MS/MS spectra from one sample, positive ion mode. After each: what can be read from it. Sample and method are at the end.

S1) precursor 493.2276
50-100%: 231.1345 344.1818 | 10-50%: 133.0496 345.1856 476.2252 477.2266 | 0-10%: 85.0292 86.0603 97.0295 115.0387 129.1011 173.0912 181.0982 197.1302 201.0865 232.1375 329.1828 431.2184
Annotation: Low-mass fragments fit 133.0496 C5H9O4+, 115.0387 C5H7O3+, 86.0603 C4H8NO+. RT = 0.7 min

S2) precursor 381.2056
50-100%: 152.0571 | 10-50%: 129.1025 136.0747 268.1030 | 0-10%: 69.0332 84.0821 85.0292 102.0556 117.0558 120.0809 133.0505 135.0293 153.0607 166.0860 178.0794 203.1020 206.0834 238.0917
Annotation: Low-mass fragments fit 129.1025 C6H13N2O+, 120.0809 C8H10N+, 69.0332 C4H5O+. RT = 0.7 min

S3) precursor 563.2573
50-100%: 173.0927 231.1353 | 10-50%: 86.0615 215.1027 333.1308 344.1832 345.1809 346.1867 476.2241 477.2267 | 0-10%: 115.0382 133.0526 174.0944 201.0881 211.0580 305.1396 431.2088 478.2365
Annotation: Ion formula probably C23H39N4O12+. RT = 0.8 min.
Annotated peaks: m/z 476.2241 C20H34N3O10+ (loss of C3H5NO2) | m/z 344.1832 C17H28O7+• | m/z 215.1027 C9H15N2O4+ | m/z 201.0881 C8H13N2O4+ | m/z 173.0927 C7H13N2O3+ | m/z 115.0382 C5H7O3+

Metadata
Organism or sample type: Acinonyx jubatus
Mass spectrometer: maXis
Preparation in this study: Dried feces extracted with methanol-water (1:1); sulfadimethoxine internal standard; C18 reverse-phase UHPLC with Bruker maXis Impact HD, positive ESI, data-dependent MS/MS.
Health: healthy
Method: C18 positive ESI maXis
Material: feces
Treatment: original diet (Special Beef)
Dataset: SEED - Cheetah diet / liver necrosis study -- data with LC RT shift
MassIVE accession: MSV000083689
